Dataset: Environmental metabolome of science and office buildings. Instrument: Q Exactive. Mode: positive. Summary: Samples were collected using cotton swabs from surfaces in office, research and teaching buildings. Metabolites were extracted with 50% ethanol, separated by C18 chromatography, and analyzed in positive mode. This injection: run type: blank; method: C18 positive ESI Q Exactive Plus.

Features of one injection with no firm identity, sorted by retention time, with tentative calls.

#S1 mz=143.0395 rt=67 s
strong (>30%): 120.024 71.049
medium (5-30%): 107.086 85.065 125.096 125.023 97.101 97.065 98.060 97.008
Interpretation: Low-mass fragments fit 98.060 C5H8NO+, 97.065 C6H9O+, 71.049 C4H7O+. No formula scored well. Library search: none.

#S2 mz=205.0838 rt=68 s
strong (>30%): 205.084 [precursor] 147.042 [C7H8NaO2+ (loss of C3H6O)] 123.080 [C8H11O+ (loss of C2H3NaO2)] 151.075 [C9H11O2+ (loss of CH3NaO)]
medium (5-30%): 169.086 [C9H13O3+ (loss of CHNa)] 149.023 187.096 141.091 [C8H13O2+ (loss of C2HNaO)] 60.045 116.053
Interpretation: Tentative composition C10H14NaO3+.

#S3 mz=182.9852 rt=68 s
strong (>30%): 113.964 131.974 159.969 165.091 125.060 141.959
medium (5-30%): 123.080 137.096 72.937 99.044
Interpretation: Reads as iron adduct ion (FeC5H7N2O2+).

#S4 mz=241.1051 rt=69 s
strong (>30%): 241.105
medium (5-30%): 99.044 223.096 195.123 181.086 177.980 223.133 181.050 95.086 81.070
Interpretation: Precursor loses H2O to 223.096. Low-mass fragments fit 99.044 C5H7O2+, 95.086 C7H11+, 81.070 C6H9+. No formula scored well. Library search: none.

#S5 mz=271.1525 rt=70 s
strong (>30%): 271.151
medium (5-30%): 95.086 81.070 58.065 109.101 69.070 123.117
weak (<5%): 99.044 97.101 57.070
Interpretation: Low-mass fragments fit 123.117 C9H15+, 109.101 C8H13+, 99.044 C5H7O2+, 97.101 C7H13+, 95.086 C7H11+, 81.070 C6H9+, 69.070 C5H9+, 58.065 C3H8N+, 57.070 C4H9+. No formula scored well. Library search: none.

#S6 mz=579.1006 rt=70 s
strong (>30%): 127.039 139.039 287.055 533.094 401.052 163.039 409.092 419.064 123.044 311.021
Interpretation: Precursor loses CH2O2 to 533.094. Low-mass fragments fit 139.039 C7H7O3+, 127.039 C6H7O3+, 123.044 C7H7O2+. No formula scored well. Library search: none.

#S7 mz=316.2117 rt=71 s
strong (>30%): 316.211 [precursor] 216.123 [C10H18NO4+] 102.091 [C5H12NO+]
medium (5-30%): 176.092 [C7H14NO4+] 159.065 [C7H11O4+] 123.117 [C9H15+] 149.060 [C9H9O2+]
weak (<5%): 150.063 194.057 115.039 [C5H7O3+]
Interpretation: Tentatively COC(=O)CCC(=O)OCCN1C(C)(C)CC(O)CC1(C)C (C16H29NO5, [M+H]+).
Candidates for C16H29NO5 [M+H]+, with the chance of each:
  COC(=O)CCC(=O)OCCN1C(C)(C)CC(O)CC1(C)C: 0.62
  C=C(CC(=O)OC)OOCCN1C(C)(C)CC(O)CC1(C)C: 0.06
  COC(=O)CCC(=O)OCCN1C(C)(C)CCC(O)C1(C)C: 0.03
  something else: 0.29

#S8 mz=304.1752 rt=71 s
strong (>30%): 113.060 [C6H9O2+ from *CCOC(=O)C(=C)C] 137.060 [C8H9O2+]
medium (5-30%): 138.063 151.039 [C8H7O3+]
weak (<5%): 69.033 114.063 253.880 152.042
Interpretation: [M+NH4]+ of C14H22O6, probably C=C(C)C(=O)OCCOCCOCCOC(=O)C(=C)C.
Candidates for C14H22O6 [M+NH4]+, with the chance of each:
  C=C(C)C(=O)OCCOCCOCCOC(=O)C(=C)C: 0.76
  something else: 0.24

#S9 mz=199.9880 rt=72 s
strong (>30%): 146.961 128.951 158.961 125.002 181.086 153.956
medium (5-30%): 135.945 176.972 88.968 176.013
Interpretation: Reads as iron adduct ion (FeC5H8N2O3+).

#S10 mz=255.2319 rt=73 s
strong (>30%): 211.054 83.086 [C6H11+] 57.070 [C4H9+] 237.111 95.086 [C7H11+] 69.070 [C5H9+] 185.081 71.086 [C5H11+] 219.211 [C16H27+ (loss of 2 H2O)] 81.070 [C6H9+]
Interpretation: Composition C16H31O2+; not identified further.

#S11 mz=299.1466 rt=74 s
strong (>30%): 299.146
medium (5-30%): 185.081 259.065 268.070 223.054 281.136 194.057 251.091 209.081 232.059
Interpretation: Tentative composition C13H24NaO6+.

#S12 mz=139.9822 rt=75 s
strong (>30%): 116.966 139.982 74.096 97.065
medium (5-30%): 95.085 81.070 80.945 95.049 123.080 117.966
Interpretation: No formula scored well. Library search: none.

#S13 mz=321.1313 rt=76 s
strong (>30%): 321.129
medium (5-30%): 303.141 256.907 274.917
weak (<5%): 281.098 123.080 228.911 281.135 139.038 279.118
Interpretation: Tentative composition C15H22NaO6+. This scan alone may not settle the call.

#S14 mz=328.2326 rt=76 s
strong (>30%): 283.175 [C12H27O7+ (loss of C2H7N)] 89.060 [C4H9O2+] 264.873 133.086 [C6H13O3+] 282.883 226.894
medium (5-30%): 254.888 185.081 177.112 [C8H17O4+] 236.878
Interpretation: Tentative composition C14H34NO7+.
Candidates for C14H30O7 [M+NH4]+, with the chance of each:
  CCOCCOCCOCCOCCOCCOCCO: 0.28
  CCC(O)COCCOCCOCCOCCOCCO: 0.07
  something else: 0.65

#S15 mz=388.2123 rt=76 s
strong (>30%): 185.081 [C9H13O4+] 163.075 [C10H11O2+]
medium (5-30%): 118.086 [C5H12NO2+] 207.100 183.101 [C10H15O3+] 153.054 [C8H9O3+] 85.029 [C4H5O2+] 203.052 149.024 [C8H5O3+] 353.014
Interpretation: Tentative composition C22H30NO5+.
Candidates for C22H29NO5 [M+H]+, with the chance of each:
  CCOC(=O)c1cc(C(C)(C)C)oc1CNC(=O)c1c(C)oc2c1CCCC2: 0.16
  something else: 0.84

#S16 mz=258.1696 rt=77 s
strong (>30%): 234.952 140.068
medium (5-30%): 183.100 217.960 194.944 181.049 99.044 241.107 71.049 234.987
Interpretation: Tentative composition C13H24NO4+. Much of the strong signal is not assigned to this ion.

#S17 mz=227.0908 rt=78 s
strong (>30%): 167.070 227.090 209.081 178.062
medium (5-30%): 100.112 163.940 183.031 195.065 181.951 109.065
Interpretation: Precursor loses H2O to 209.081, CH4O to 195.065, C2H4O2 to 167.070. Low-mass fragments fit 109.065 C7H9O+. No formula scored well. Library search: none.

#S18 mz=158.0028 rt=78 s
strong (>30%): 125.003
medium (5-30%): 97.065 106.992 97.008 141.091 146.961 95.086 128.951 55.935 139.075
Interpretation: No formula scored well. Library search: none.

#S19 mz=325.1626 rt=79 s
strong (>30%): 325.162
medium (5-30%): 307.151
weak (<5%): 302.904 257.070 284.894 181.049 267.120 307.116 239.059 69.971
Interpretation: Likely formula C15H26O6 ([M+Na]+, ion C15H26NaO6+).

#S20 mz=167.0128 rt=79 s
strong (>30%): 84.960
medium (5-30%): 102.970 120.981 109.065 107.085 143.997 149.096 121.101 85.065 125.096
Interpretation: Reads as calcium adduct ion (CaC5H7N2O2+).

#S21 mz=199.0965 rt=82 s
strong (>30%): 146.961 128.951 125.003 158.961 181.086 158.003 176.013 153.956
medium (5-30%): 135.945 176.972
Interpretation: Likely formula C10H14O4 ([M+H]+, ion C10H15O4+). Much of the strong signal is not assigned to this ion.

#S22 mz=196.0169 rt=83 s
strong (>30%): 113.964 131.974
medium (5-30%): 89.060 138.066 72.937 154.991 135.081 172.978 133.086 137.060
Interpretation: Reads as iron adduct ion (FeC6H10N3O+).

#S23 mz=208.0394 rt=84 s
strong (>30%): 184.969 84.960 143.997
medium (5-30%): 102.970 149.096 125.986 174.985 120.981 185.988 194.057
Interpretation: No formula scored well. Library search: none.

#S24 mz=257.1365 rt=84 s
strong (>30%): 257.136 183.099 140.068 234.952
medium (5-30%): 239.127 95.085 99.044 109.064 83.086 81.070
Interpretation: Precursor loses H2O to 239.127. Low-mass fragments fit 109.064 C7H9O+, 99.044 C5H7O2+, 95.085 C7H11+, 83.086 C6H11+, 81.070 C6H9+. No formula scored well. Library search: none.

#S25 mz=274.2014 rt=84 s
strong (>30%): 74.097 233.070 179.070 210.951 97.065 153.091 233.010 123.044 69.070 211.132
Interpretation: Composition C14H28NO4+; not identified further.

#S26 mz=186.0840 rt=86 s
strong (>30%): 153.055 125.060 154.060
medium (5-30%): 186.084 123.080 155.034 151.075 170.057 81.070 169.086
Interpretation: Likely formula C9H12O4 ([M+H]+, ion C9H13O4+). The selected precursor is its M+1 isotope peak.

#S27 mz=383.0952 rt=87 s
strong (>30%): 383.094 [precursor]
medium (5-30%): 252.134 127.039 [C6H7O3+]
weak (<5%): 103.040 [C4H7O3+] 163.060 [C6H11O5+] 221.079 185.081 [C9H13O4+] 145.049 [C6H9O4+] 365.155 140.068
Interpretation: Tentative composition C15H20NaO10+. This scan alone may not settle the call.

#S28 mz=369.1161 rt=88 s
strong (>30%): 369.115 [precursor]
medium (5-30%): 181.050 [C9H9O4+] 351.180 167.071 [C9H11O3+] 140.068 351.140
weak (<5%): 185.081 [C9H13O4+] 87.044 [C4H7O2+] 101.060 [C5H9O2+] 107.086 [C8H11+]
Interpretation: Tentative composition C15H22NaO9+. This scan alone may not settle the call.
Candidates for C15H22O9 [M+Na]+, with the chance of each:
  aucubin, OCC1=CC(O)C2C=COC(OC3OC(CO)C(O)C(O)C3O)C12: 0.33
  something else: 0.67

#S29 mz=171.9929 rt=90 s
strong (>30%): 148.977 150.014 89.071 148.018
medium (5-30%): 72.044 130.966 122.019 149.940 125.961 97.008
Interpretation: Reads as iron adduct ion (FeC4H8N2O2+). This scan alone may not settle the call.

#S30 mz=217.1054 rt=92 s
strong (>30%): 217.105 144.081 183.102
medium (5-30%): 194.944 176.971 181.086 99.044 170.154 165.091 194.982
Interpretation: Low-mass fragments fit 99.044 C5H7O2+. No formula scored well. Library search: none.
